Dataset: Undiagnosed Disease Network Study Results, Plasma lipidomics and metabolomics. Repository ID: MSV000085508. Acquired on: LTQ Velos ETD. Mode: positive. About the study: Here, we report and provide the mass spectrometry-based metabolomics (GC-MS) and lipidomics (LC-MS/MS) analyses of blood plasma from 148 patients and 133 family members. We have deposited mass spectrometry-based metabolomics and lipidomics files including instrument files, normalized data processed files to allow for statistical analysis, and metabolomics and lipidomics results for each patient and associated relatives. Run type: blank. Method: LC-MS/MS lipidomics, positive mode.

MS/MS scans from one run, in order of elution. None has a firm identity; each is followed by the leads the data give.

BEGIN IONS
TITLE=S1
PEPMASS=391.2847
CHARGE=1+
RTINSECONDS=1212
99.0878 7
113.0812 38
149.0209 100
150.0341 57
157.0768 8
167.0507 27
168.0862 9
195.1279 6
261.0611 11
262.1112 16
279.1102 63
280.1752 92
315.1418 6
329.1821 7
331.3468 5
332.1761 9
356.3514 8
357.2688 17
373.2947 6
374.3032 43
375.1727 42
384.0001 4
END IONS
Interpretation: Ion formula probably C24H39O4+. Much of the strong signal is not assigned to this ion.

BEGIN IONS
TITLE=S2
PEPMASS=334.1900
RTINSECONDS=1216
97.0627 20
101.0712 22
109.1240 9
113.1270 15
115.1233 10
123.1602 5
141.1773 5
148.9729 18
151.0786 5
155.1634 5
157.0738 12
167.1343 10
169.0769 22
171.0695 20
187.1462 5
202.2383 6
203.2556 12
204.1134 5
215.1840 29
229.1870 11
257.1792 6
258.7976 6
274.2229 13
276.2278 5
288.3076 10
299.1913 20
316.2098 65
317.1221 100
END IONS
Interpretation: Fragments with one fitting formula: 169.0769 C11H9N2+, 115.1233 C6H15N2+, 101.0712 C4H9N2O+. No formula scored well. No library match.

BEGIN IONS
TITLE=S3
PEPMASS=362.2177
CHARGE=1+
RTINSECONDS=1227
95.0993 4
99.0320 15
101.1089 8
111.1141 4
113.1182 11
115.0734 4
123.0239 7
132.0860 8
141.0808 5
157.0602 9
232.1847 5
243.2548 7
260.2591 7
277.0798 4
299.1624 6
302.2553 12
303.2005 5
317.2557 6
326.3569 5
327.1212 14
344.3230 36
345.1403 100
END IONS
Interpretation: The ion is C17H32NO7+. This scan alone may not settle the call.

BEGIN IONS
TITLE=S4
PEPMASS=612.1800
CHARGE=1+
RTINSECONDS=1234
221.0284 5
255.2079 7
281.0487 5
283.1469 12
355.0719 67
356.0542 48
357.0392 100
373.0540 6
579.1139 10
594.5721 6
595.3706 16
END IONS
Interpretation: Likely siloxane background ion. (p = 0.95)

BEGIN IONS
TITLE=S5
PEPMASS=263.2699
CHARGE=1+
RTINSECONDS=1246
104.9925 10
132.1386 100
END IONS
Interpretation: Ion formula probably C14H35N2O2+. (p = 0.74)

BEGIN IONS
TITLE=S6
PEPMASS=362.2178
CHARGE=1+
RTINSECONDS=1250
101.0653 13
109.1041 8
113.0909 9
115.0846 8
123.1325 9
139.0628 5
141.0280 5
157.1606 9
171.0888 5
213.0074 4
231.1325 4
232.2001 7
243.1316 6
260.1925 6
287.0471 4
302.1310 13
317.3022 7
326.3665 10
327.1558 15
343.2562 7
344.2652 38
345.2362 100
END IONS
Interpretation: The ion is C17H32NO7+. This scan alone may not settle the call.

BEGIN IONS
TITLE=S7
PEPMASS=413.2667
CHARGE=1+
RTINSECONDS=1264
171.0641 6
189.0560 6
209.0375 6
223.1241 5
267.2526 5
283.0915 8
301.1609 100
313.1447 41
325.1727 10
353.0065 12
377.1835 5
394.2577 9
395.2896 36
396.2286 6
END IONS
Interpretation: Ion formula probably C24H38NaO4+. This scan alone may not settle the call.

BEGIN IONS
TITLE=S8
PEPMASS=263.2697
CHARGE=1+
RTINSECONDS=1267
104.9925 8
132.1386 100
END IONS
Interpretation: Ion formula probably C14H35N2O2+. (p = 0.74)

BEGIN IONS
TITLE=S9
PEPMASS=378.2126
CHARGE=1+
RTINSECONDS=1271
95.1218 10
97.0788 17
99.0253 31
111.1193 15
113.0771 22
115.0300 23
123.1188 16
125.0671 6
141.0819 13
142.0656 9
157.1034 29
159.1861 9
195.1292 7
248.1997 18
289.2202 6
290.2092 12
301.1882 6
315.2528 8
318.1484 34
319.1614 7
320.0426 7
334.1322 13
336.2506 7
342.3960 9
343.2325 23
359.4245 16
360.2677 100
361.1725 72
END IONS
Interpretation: Ion formula probably C17H32NO8+. This scan alone may not settle the call.

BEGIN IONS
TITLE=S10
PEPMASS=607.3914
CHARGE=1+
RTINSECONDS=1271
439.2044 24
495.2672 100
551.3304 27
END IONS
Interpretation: Mass differences fit C4H8 to 551.3304. Peaks explained: 551.3304 C34H48O4P+, 495.2672 C30H40O4P+. Ion C38H56O4P+, likely [M+H]+ of C38H55O4P; structure open. (p = 0.88).
Possible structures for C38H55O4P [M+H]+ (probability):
  CC(C)(C)c1ccc(OP(=O)(Oc2ccc(C(C)(C)C)cc2C(C)(C)C)Oc2ccc(C(C)(C)C)cc2C(C)(C)C)cc1 (in silico) 16%
  (2-tert-butylphenyl) bis(2,4-ditert-butylphenyl) phosphate, CC(C)(C)c1ccc(OP(=O)(Oc2ccccc2C(C)(C)C)Oc2ccc(C(C)(C)C)cc2C(C)(C)C)c(C(C)(C)C)c1 4%
  not listed 80%

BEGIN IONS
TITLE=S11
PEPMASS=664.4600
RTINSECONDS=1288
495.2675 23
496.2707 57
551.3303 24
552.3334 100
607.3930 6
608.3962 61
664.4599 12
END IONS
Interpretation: Mass differences fit C4H8 to 608.3962. Formula candidates: C41H62NO6+ 0.10. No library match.

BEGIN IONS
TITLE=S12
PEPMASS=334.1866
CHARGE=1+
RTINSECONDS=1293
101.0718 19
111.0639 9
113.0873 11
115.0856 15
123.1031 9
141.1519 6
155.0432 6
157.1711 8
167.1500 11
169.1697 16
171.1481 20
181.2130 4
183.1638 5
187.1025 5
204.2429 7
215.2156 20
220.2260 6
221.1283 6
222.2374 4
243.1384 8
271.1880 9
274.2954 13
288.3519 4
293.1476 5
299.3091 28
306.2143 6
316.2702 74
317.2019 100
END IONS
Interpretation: Fragments with one fitting formula: 169.1697 C10H21N2+, 101.0718 C4H9N2O+. No formula scored well. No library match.

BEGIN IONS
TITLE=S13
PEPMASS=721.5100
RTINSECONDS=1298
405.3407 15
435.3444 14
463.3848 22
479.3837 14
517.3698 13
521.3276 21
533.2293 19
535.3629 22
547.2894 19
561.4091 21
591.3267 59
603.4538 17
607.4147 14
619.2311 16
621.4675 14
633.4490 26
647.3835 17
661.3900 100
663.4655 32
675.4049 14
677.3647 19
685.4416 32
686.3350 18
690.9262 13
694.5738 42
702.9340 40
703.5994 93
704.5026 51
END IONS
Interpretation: Ion formula probably C38H73O12+. This scan alone may not settle the call.

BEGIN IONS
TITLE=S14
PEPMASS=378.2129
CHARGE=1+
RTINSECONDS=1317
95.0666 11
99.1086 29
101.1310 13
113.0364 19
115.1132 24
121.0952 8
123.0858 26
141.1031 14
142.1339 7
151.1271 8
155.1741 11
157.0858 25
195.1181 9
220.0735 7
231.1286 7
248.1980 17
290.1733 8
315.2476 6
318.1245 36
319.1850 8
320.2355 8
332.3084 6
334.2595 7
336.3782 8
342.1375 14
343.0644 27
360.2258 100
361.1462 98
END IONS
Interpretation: Ion formula probably C17H32NO8+. This scan alone may not settle the call.

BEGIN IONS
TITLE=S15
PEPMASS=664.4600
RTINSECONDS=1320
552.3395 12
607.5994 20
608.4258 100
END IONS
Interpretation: Ion formula probably C42H64O4P+. The selected precursor is its M+1 isotope peak.

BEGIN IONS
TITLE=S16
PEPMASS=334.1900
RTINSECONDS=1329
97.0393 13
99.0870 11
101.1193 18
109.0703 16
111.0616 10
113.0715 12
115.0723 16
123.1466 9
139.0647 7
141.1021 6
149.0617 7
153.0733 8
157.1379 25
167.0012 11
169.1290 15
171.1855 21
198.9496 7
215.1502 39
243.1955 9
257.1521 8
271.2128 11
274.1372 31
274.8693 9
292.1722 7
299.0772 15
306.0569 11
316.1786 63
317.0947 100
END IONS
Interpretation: Mass differences fit H2O to 316.1786. Fragments with one fitting formula: 171.1855 C10H23N2+, 113.0715 C5H9N2O+, 97.0393 C4H5N2O+. No formula scored well. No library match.

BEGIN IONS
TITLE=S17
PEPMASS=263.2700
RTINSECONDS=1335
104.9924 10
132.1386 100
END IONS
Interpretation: Ion formula probably C14H35N2O2+. (p = 0.74)

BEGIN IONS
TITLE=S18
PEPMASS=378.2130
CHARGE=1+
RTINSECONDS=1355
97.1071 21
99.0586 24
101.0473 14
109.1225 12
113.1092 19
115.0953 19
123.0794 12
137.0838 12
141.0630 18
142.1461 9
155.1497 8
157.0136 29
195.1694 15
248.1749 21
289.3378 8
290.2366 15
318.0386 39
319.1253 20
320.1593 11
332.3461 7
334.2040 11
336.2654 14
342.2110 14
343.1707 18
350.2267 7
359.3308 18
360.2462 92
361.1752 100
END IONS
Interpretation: Ion formula probably C17H32NO8+. This scan alone may not settle the call.

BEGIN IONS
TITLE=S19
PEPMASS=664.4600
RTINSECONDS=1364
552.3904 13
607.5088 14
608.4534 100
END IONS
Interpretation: Ion formula probably C42H64O4P+. The selected precursor is its M+1 isotope peak.
